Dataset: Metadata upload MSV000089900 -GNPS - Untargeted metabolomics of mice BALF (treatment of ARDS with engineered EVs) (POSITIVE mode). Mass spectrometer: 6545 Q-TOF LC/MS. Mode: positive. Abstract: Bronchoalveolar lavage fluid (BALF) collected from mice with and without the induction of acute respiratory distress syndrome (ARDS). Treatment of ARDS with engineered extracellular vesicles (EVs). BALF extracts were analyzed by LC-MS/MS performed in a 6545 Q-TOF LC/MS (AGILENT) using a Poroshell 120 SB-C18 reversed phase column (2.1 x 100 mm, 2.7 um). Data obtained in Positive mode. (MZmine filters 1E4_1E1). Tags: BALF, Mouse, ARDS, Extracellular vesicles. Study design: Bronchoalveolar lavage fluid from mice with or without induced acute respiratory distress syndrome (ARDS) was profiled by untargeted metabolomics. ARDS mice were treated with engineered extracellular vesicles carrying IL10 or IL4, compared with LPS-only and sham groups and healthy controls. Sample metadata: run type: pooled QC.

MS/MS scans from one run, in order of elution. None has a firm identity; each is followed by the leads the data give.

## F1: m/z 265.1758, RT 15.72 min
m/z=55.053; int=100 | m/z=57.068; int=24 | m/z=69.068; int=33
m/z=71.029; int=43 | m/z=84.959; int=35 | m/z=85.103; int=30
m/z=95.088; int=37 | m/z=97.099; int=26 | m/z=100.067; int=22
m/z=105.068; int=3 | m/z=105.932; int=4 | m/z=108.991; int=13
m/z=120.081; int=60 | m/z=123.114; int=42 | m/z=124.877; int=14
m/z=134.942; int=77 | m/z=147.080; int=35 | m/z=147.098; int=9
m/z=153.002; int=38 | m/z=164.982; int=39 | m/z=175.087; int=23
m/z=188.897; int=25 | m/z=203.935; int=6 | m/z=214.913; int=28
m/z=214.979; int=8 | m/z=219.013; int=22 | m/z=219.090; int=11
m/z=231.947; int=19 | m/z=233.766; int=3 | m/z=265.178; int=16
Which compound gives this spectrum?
No formula scored well. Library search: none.

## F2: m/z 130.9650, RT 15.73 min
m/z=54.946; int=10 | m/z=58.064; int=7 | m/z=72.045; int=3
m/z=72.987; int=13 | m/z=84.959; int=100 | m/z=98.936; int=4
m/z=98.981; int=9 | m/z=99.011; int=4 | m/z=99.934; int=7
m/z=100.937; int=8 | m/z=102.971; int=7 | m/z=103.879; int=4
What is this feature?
Likely inorganic or metal-containing ion. (p = 0.80)

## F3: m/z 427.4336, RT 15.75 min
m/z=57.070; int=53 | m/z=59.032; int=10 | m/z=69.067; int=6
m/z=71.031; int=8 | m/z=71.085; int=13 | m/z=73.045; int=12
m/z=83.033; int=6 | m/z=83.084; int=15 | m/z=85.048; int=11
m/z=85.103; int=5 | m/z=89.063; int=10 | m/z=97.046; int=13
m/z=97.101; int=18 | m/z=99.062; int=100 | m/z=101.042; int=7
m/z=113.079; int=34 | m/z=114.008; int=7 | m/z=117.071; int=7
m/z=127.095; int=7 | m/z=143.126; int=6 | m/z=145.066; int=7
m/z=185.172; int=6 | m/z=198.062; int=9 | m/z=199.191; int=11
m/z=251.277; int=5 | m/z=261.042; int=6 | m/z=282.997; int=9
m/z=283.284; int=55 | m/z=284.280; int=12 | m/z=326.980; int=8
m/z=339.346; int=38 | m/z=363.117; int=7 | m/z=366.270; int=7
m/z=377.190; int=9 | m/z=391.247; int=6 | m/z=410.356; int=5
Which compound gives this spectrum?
No formula scored well. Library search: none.

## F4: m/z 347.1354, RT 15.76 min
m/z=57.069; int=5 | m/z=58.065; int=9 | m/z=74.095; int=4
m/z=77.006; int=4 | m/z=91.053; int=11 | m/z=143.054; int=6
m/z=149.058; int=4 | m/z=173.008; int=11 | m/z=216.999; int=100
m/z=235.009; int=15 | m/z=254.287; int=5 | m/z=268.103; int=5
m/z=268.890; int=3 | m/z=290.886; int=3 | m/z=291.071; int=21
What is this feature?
Precursor loses C4H8 to 291.071. No formula scored well. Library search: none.

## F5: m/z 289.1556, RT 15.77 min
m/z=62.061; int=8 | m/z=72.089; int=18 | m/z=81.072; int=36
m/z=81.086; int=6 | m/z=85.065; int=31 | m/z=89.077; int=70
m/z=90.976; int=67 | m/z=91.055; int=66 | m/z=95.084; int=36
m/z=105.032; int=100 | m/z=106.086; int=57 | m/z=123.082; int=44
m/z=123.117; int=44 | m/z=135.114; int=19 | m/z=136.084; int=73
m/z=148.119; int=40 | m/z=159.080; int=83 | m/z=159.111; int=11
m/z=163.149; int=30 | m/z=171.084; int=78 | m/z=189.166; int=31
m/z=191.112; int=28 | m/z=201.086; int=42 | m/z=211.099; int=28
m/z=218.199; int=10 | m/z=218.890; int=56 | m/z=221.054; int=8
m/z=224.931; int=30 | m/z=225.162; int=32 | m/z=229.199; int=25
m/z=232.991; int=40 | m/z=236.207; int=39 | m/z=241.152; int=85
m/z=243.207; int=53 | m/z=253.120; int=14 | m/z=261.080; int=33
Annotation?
Composition C12H27NaO4P+; not identified further. This ion alone may not settle the call. Some main peaks are unassigned, so the spectrum may be mixed.

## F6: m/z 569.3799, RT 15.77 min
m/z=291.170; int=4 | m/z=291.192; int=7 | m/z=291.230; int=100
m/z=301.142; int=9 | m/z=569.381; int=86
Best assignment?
Ranked ion formulas (unconfirmed): C30H53N2O8+ (66% of fragment height). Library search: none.

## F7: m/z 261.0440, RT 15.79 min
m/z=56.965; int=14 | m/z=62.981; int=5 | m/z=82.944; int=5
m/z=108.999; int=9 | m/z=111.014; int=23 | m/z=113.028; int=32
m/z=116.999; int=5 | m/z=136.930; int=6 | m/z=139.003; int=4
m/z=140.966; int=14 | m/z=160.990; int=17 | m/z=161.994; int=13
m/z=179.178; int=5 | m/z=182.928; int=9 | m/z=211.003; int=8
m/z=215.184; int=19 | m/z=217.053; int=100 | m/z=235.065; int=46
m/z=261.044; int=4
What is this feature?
Likely calcium adduct ion: CaC12H13O4+. A better scan would help confirm this. (p = 0.80)

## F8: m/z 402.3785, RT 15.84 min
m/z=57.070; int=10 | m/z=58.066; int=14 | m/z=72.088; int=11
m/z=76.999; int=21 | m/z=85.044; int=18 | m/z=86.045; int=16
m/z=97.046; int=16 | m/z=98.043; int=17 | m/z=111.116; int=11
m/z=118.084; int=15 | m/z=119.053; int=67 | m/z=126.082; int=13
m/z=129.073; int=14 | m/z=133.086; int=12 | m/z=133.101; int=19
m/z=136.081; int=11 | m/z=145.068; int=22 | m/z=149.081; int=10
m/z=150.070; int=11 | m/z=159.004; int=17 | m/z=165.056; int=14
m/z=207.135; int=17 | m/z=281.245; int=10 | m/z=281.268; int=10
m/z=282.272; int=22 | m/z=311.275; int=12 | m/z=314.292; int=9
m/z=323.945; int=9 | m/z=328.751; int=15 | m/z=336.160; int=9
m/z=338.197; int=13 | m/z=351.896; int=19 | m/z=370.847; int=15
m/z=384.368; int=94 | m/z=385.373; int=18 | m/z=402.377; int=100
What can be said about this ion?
Precursor loses H2O to 384.368. No formula scored well. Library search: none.

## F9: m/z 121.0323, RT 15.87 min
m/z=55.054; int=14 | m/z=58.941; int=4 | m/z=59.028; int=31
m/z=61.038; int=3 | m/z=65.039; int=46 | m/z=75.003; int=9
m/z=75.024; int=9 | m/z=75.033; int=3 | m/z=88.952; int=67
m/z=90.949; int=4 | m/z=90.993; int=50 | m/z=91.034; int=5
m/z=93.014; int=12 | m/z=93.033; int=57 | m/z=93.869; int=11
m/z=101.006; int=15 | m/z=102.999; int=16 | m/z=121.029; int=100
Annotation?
No formula scored well. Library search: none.

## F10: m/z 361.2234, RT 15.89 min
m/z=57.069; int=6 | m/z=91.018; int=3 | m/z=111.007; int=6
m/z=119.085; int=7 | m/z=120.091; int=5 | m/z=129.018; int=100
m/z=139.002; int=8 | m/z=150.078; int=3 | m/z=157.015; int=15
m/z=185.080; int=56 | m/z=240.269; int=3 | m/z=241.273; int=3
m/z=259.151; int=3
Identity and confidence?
[M+H]+ of C18H32O7, probably Tributyl citrate, CCCCOC(=O)CC(O)(CC(=O)OCCCC)C(=O)OCCCC. Class: Carboxylic acids and derivatives. (p = 0.80).
Structure candidates for C18H32O7 [M+H]+, most likely first: Tributyl citrate, CCCCOC(=O)CC(O)(CC(=O)OCCCC)C(=O)OCCCC, p=0.80; tris(2-methylpropyl) 2-hydroxypropane-1,2,3-tricarboxylate, CC(C)COC(=O)CC(O)(CC(=O)OCC(C)C)C(=O)OCC(C)C, p=0.05; not listed, p=0.15
Peak formulas, by exact mass: 185.080: C9H13O4+; 129.018: C5H5O4+; 119.085: C9H11+; 111.007: C5H3O3+; 57.069: C4H9+ (piece *CCCC)

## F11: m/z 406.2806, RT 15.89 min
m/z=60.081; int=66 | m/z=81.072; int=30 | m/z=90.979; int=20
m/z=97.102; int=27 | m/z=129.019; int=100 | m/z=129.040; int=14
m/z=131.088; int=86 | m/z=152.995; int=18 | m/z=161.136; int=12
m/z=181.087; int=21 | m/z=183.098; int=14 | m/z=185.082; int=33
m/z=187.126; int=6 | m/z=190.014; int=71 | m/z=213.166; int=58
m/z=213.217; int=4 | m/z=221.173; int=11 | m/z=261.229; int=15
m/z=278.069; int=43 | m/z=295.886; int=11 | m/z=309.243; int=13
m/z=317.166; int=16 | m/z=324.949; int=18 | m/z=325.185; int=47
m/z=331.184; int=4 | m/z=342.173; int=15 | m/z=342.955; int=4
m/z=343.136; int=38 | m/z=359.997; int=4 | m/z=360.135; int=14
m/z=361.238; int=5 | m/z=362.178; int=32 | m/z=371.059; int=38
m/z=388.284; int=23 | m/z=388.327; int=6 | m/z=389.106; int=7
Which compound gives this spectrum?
No formula scored well. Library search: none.

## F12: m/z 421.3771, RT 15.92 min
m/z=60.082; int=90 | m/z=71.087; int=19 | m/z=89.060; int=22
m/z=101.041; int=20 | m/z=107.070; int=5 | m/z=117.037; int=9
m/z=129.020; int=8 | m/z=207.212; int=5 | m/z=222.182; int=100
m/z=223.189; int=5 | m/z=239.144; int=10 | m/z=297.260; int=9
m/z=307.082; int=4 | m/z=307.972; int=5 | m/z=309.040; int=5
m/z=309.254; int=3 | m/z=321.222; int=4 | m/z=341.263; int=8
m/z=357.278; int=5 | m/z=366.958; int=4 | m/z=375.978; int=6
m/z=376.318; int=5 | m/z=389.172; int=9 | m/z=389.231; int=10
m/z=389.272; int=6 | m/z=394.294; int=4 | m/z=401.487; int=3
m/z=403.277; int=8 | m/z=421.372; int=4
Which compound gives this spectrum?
Tentatively Dodecanamide, CCCCCCCCCCCC(N)=O or a related isomer (C12H25NO, [2M+Na]+). This ion alone may not settle the call. (p = 0.60).
Peak formulas, by exact mass: 421.372: C24H50N2NaO2+ precursor; 376.318: C22H43NNaO2+; 222.182: C12H25NNaO+; 207.212: C15H27+; 60.082: C3H10N+

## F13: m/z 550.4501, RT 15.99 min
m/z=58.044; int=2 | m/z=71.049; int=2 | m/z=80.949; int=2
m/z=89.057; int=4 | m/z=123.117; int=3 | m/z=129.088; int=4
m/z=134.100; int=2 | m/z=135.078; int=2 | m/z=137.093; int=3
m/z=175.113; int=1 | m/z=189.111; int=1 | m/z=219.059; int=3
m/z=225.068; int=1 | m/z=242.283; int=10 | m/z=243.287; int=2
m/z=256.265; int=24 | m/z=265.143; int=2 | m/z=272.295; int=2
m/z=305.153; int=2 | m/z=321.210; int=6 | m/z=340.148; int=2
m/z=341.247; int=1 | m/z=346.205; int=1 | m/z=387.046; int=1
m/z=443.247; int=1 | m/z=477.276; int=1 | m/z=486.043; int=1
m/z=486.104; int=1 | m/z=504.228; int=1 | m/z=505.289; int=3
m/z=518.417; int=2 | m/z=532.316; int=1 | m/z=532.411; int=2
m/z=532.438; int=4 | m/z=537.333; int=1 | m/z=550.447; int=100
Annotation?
Precursor loses H2O to 532.438. No formula scored well. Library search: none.

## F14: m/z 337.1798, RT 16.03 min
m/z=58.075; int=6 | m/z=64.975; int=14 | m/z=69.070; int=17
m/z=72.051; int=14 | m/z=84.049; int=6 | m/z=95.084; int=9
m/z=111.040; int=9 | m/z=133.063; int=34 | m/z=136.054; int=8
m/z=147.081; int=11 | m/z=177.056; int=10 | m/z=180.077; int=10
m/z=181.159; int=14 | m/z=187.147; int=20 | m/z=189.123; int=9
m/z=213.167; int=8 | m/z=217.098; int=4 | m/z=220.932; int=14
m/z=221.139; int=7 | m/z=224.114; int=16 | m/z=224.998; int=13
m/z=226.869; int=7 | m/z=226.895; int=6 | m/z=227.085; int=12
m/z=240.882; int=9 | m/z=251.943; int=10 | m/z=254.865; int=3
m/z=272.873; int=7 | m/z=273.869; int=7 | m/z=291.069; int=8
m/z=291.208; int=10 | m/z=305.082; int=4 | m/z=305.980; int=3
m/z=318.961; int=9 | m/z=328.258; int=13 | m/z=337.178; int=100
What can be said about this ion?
Best ion formula, uncertain: C20H26NaO3+. This ion alone may not settle the call.

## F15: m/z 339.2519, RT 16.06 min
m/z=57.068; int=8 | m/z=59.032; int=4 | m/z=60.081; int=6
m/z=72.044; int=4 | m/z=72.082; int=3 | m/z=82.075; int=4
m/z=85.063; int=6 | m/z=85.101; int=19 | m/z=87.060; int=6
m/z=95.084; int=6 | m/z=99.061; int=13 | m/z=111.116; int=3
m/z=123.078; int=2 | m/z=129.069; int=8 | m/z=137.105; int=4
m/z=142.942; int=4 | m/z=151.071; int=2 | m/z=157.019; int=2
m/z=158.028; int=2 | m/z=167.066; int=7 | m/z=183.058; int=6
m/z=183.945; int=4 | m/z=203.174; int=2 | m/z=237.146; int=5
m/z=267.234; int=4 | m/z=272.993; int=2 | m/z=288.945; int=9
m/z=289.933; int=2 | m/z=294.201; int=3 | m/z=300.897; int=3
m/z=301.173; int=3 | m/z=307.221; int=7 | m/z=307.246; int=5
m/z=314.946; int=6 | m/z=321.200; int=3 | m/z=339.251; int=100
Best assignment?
No formula scored well. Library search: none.

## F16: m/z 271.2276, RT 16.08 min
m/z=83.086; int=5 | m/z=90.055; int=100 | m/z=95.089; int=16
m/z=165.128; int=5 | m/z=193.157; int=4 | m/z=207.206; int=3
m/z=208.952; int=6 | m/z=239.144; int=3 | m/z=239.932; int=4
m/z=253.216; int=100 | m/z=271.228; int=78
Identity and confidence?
Composition C16H31O3+; not identified further. A better scan would help confirm this.
